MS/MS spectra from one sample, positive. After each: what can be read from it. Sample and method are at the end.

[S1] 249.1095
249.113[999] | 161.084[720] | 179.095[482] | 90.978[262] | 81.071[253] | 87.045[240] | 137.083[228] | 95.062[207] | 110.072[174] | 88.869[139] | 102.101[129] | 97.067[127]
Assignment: Small ions: 95.062 C5H7N2+, 87.045 C4H7O2+, 81.071 C6H9+. No formula scored well. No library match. Retention 422 s.

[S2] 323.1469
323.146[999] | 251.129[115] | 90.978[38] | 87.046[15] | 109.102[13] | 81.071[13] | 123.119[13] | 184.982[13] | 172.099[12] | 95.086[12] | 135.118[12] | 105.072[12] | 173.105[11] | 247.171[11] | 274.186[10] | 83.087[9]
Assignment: Likely formula C15H24O6 ([M+Na]+, ion C15H24NaO6+). Estimated probability 0.70. Retention 423 s.
Annotated peaks: 323.146 = C15H24NaO6+ precursor; 251.129 = C14H19O4+ loss of CH5NaO2; 135.118 = C10H15+; 109.102 = C8H13+; 95.086 = C7H11+; 81.071 = C6H9+
Possible structures for C15H24O6 [M+Na]+ (probability): 2-[2-(2-prop-2-enoyloxypropoxy)propoxy]propyl prop-2-enoate, C=CC(=O)OCC(C)OCC(C)OCC(C)OC(=O)C=C (17%); 3-[3-(3-prop-2-enoyloxypropoxy)propoxy]propyl prop-2-enoate, C=CC(=O)OCCCOCCCOCCCOC(=O)C=C (5%); C=CC(=O)OCCOC(=O)CCCCCCCCC(=O)O (in silico) (5%); 8-oxo-8-(4-prop-2-enoyloxybutoxy)octanoic acid, C=CC(=O)OCCCCOC(=O)CCCCCCC(=O)O (4%); C=CC(=O)OC(C)COCC(C)OCC(C)OC(=O)C=C (4%); not listed (65%)

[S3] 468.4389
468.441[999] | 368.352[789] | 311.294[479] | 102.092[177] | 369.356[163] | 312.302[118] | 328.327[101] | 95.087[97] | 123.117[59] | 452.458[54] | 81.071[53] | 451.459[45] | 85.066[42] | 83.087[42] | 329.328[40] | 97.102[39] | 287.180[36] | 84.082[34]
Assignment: [M+H]+ of C29H57NO3; a weak lead is CCCCCCCCCCCCCCCCCC(=O)OCCN1C(C)(C)CC(O)CC1(C)C or something close to it. Class: Fatty Acyls. Estimated probability 0.60. Retention 424 s.
Annotated peaks: 468.441 = C29H58NO3+ precursor; 368.352 = C23H46NO2+; 311.294 = C20H39O2+; 123.117 = C9H15+; 102.092 = C5H12NO+; 97.102 = C7H13+; 95.087 = C7H11+; 85.066 = C5H9O+; 84.082 = C5H10N+; 83.087 = C6H11+; 81.071 = C6H9+
Possible structures for C29H57NO3 [M+H]+ (probability): CCCCCCCCCCCCCCCCCC(=O)OCCN1C(C)(C)CC(O)CC1(C)C (60%); not listed (40%)

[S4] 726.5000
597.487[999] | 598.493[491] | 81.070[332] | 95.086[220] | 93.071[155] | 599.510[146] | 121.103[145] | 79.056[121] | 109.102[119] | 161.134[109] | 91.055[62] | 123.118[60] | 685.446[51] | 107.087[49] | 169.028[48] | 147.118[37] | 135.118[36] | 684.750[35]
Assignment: Tentative composition C38H74NNaO8P+. Another ion of the same compound would help confirm this. Estimated probability 0.78. Retention 424 s.
Annotated peaks: 109.102 = C8H13+; 95.086 = C7H11+; 91.055 = C7H7+; 81.070 = C6H9+

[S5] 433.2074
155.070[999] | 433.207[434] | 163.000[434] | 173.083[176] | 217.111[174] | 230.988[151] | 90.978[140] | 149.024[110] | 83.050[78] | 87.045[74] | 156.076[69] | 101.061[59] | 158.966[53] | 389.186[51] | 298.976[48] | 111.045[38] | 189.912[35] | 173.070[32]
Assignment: [M+H]+ of C20H32O10; best candidate, uncertain: 1,4,7,14,17,20-hexaoxacyclohexacosane-8,13,21,26-tetrone, O=C1CCCCC(=O)OCCOCCOC(=O)CCCCC(=O)OCCOCCO1. Class: Carboxylic acids and derivatives. This scan alone may not settle the call. Estimated probability 0.59. Retention 424 s.
Annotated peaks: 433.207 = C20H33O10+ precursor; 155.070 = C8H11O3+; 149.024 = C8H5O3+; 101.061 = C5H9O2+; 87.045 = C4H7O2+; 83.050 = C5H7O+
Possible structures for C20H32O10 [M+H]+ (probability): 1,4,7,14,17,20-hexaoxacyclohexacosane-8,13,21,26-tetrone, O=C1CCCCC(=O)OCCOCCOC(=O)CCCCC(=O)OCCOCCO1 (59%); not listed (41%)

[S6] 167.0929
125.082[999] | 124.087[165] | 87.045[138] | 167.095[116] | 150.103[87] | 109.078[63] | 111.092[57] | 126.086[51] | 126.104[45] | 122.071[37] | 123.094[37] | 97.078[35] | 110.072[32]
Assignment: Tentative composition C7H11N4O+. The call may need more than this one scan. Estimated probability 0.80. Retention 425 s.
Annotated peaks: 167.095 = C7H11N4O+ precursor; 125.082 = C5H9N4+ loss of C2H2O; 124.087 = C6H10N3+ loss of HNCO; 111.092 = C6H11N2+ loss of CN2O
Possible structures for C7H10N4O [M+H]+ (probability): CC(=O)Nc1nc(C)nc(C)n1 (in silico) (4%); CC(=O)Nc1nnc(C)c(C)n1 (in silico) (4%); N-[6-(methylamino)pyrimidin-4-yl]acetamide, CNc1cc(NC(C)=O)ncn1 (3%); not listed (89%)

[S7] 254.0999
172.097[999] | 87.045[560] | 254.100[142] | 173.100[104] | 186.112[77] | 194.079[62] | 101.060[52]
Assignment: [M+Na]+ of C10H17NO5; best candidate, uncertain: 2-[acetyl(2-acetyloxyethyl)amino]ethyl acetate, CC(=O)OCCN(CCOC(C)=O)C(C)=O. Estimated probability 0.65. Retention 426 s.
Annotated peaks: 254.100 = C10H17NNaO5+ precursor; 194.079 = C8H13NNaO3+ loss of C2H4O2; 186.112 = C9H16NO3+ loss of CHNaO2; 172.097 = C8H14NO3+ loss of C2H3NaO2; 101.060 = C5H9O2+; 87.045 = C4H7O2+
Possible structures for C10H17NO5 [M+Na]+ (probability): 2-[acetyl(2-acetyloxyethyl)amino]ethyl acetate, CC(=O)OCCN(CCOC(C)=O)C(C)=O (65%); not listed (35%)

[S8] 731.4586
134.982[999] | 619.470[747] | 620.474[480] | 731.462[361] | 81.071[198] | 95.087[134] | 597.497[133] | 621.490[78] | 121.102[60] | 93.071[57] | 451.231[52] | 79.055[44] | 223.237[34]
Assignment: Likely formula C40H69O8P ([M+Na]+, ion C40H69NaO8P+). Estimated probability 0.89. Retention 427 s.
Annotated peaks: 731.462 = C40H69NaO8P+ precursor; 621.490 = C39H66NaO4+; 134.982 = CH5NaO4P+; 121.102 = C9H13+; 95.087 = C7H11+; 93.071 = C7H9+; 79.055 = C6H7+
Possible structures for C40H69O8P [M+Na]+ (probability): CCC=CCC=CCC=CCCCCCCCC(=O)OC(COC(=O)CCCCCCCC=CCC=CCCCCC)COP(=O)(O)OC (30%); CCC=CCC=CCC=CCCCCCCCCCC(=O)OC(COC(=O)CCCCCCCC=CCC=CCCC)COP(=O)(O)OC (7%); not listed (63%)

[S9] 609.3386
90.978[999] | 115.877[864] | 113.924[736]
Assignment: Tentative composition C34H50NaO8+. This scan alone may not settle the call. Retention 428 s.

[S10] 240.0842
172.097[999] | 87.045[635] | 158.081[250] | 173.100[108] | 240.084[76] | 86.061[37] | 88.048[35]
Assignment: Likely formula C9H15NO5 ([M+Na]+, ion C9H15NNaO5+). Another ion of the same compound would help confirm this. Estimated probability 0.89. Retention 429 s.
Annotated peaks: 240.084 = C9H15NNaO5+ precursor; 172.097 = C8H14NO3+ loss of CHNaO2; 158.081 = C7H12NO3+ loss of C2H3NaO2; 87.045 = C4H7O2+

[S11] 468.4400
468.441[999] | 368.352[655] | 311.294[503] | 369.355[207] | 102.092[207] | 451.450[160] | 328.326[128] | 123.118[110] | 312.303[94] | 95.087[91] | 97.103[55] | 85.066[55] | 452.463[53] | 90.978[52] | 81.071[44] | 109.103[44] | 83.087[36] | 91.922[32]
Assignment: [M+H]+ of C29H57NO3; a weak lead is CCCCCCCCCCCCCCCCCC(=O)OCCN1C(C)(C)CC(O)CC1(C)C or something close to it. Class: Fatty Acyls. Estimated probability 0.59. Retention 430 s.
Annotated peaks: 468.441 = C29H58NO3+ precursor; 368.352 = C23H46NO2+; 311.294 = C20H39O2+; 109.103 = C8H13+; 102.092 = C5H12NO+; 95.087 = C7H11+; 85.066 = C5H9O+; 83.087 = C6H11+; 81.071 = C6H9+
Possible structures for C29H57NO3 [M+H]+ (probability): CCCCCCCCCCCCCCCCCC(=O)OCCN1C(C)(C)CC(O)CC1(C)C (59%); not listed (41%)

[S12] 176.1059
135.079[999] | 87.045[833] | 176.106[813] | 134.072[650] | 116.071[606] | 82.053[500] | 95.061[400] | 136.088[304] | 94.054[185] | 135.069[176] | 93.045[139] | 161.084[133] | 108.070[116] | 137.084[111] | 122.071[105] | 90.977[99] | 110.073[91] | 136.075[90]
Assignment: Small ions: 122.071 C6H8N3+. No formula scored well. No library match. Retention 431 s.

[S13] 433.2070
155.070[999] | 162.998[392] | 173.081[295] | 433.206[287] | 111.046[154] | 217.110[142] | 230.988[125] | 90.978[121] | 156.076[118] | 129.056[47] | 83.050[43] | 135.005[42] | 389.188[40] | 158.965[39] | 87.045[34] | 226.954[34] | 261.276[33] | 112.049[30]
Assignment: [M+H]+ of C20H32O10; best candidate, uncertain: 1,4,7,14,17,20-hexaoxacyclohexacosane-8,13,21,26-tetrone, O=C1CCCCC(=O)OCCOCCOC(=O)CCCCC(=O)OCCOCCO1. Class: Carboxylic acids and derivatives. This scan alone may not settle the call. Estimated probability 0.60. Retention 431 s.
Annotated peaks: 433.206 = C20H33O10+ precursor; 173.081 = C8H13O4+; 155.070 = C8H11O3+; 83.050 = C5H7O+
Possible structures for C20H32O10 [M+H]+ (probability): 1,4,7,14,17,20-hexaoxacyclohexacosane-8,13,21,26-tetrone, O=C1CCCCC(=O)OCCOCCOC(=O)CCCCC(=O)OCCOCCO1 (60%); not listed (40%)

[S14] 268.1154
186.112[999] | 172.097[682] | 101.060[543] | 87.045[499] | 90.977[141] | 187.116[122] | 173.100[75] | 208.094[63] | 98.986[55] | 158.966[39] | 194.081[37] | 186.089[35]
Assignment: Likely formula C11H19NO5 ([M+Na]+, ion C11H19NNaO5+). Class: Carboxylic acids and derivatives. Another ion of the same compound would help confirm this. Estimated probability 0.77. Retention 431 s.
Annotated peaks: 208.094 = C9H15NNaO3+ loss of C2H4O2; 186.112 = C9H16NO3+ loss of C2H3NaO2; 172.097 = C8H14NO3+ loss of C3H5NaO2; 101.060 = C5H9O2+; 87.045 = C4H7O2+

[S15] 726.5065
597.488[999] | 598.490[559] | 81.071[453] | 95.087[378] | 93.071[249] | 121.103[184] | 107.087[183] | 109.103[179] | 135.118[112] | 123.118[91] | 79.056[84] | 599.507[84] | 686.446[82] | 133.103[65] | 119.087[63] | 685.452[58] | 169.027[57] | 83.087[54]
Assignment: The ion is C40H73NO8P+. Retention 432 s.

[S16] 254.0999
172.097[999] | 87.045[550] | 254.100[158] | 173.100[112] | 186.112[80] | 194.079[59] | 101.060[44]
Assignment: [M+Na]+ of C10H17NO5; best candidate, uncertain: 2-[acetyl(2-acetyloxyethyl)amino]ethyl acetate, CC(=O)OCCN(CCOC(C)=O)C(C)=O. Class: Carboxylic acids and derivatives. Estimated probability 0.65. Retention 432 s.
Annotated peaks: 254.100 = C10H17NNaO5+ precursor; 194.079 = C8H13NNaO3+ loss of C2H4O2; 186.112 = C9H16NO3+ loss of CHNaO2; 172.097 = C8H14NO3+ loss of C2H3NaO2; 101.060 = C5H9O2+; 87.045 = C4H7O2+
Possible structures for C10H17NO5 [M+Na]+ (probability): 2-[acetyl(2-acetyloxyethyl)amino]ethyl acetate, CC(=O)OCCN(CCOC(C)=O)C(C)=O (65%); not listed (35%)

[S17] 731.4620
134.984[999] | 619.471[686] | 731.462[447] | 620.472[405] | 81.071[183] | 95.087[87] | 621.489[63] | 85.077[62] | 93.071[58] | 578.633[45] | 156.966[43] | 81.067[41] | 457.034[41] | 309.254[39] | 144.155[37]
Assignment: Likely formula C40H69O8P ([M+Na]+, ion C40H69NaO8P+). Estimated probability 0.86. Retention 433 s.
Annotated peaks: 731.462 = C40H69NaO8P+ precursor; 621.489 = C39H66NaO4+; 156.966 = C3H3NaO4P+; 95.087 = C7H11+; 93.071 = C7H9+; 81.071 = C6H9+
Possible structures for C40H69O8P [M+Na]+ (probability): CCC=CCC=CCC=CCCCCCCCC(=O)OC(COC(=O)CCCCCCCC=CCC=CCCCCC)COP(=O)(O)OC (30%); CCC=CCC=CCC=CCCCCCCCCCC(=O)OC(COC(=O)CCCCCCCC=CCC=CCCC)COP(=O)(O)OC (7%); not listed (63%)

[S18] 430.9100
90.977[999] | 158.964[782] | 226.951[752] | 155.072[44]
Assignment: Likely inorganic or metal-containing ion. Estimated probability 0.80. Retention 433 s.

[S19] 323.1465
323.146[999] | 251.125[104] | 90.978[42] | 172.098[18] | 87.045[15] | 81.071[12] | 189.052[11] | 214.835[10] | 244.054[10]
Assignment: Tentative composition C15H24NaO6+. This scan alone may not settle the call. Estimated probability 0.77. Retention 435 s.
Annotated peaks: 323.146 = C15H24NaO6+ precursor; 251.125 = C12H20NaO4+ loss of C3H4O2; 189.052 = C9H10NaO3+; 87.045 = C4H7O2+; 81.071 = C6H9+
Possible structures for C15H24O6 [M+Na]+ (probability): 2-[2-(2-prop-2-enoyloxypropoxy)propoxy]propyl prop-2-enoate, C=CC(=O)OCC(C)OCC(C)OCC(C)OC(=O)C=C (17%); C=CC(=O)OC(C)COCC(C)OCC(C)OC(=O)C=C (5%); not listed (78%)

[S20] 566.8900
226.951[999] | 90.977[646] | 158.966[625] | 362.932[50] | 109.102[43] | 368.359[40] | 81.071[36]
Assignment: Likely inorganic or metal-containing ion. Estimated probability 0.80. Retention 435 s.

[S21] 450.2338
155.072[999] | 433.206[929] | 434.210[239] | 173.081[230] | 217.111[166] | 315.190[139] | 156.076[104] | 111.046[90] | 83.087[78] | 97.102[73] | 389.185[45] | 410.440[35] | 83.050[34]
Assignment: Tentative composition C20H36NO10+. Another ion of the same compound would help confirm this. Retention 436 s.

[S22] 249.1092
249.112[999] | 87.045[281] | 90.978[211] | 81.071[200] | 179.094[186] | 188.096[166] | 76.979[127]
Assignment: Tentative composition C12H18NaO4+. Retention 436 s.

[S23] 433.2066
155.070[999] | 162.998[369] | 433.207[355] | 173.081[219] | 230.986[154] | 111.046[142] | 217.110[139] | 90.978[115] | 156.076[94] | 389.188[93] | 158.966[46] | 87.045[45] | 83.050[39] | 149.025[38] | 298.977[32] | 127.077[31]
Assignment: [M+H]+ of C20H32O10; best candidate, uncertain: 1,4,7,14,17,20-hexaoxacyclohexacosane-8,13,21,26-tetrone, O=C1CCCCC(=O)OCCOCCOC(=O)CCCCC(=O)OCCOCCO1. Class: Carboxylic acids and derivatives. This scan alone may not settle the call. Estimated probability 0.60. Retention 437 s.
Annotated peaks: 433.207 = C20H33O10+ precursor; 173.081 = C8H13O4+; 155.070 = C8H11O3+; 87.045 = C4H7O2+
Possible structures for C20H32O10 [M+H]+ (probability): 1,4,7,14,17,20-hexaoxacyclohexacosane-8,13,21,26-tetrone, O=C1CCCCC(=O)OCCOCCOC(=O)CCCCC(=O)OCCOCCO1 (60%); not listed (40%)

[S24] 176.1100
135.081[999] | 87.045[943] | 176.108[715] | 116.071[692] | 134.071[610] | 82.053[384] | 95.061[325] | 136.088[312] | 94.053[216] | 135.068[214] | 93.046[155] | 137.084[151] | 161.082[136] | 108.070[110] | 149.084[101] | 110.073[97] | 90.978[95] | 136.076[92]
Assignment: No formula scored well. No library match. Retention 437 s.

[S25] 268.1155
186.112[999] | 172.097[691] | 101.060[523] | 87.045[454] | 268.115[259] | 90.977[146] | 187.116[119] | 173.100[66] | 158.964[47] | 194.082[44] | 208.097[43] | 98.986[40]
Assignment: Likely formula C11H19NO5 ([M+Na]+, ion C11H19NNaO5+). Class: Carboxylic acids and derivatives. Another ion of the same compound would help confirm this. Estimated probability 0.83. Retention 437 s.
Annotated peaks: 268.115 = C11H19NNaO5+ precursor; 208.097 = C11H14NO3+ loss of H5NaO2; 194.082 = C10H12NO3+ loss of CH7NaO2; 186.112 = C9H16NO3+ loss of C2H3NaO2; 172.097 = C8H14NO3+ loss of C3H5NaO2; 101.060 = C5H9O2+; 87.045 = C4H7O2+

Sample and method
Mass spectrometer: Q-Exactive
This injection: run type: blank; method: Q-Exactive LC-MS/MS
Study: 3D-Maize I
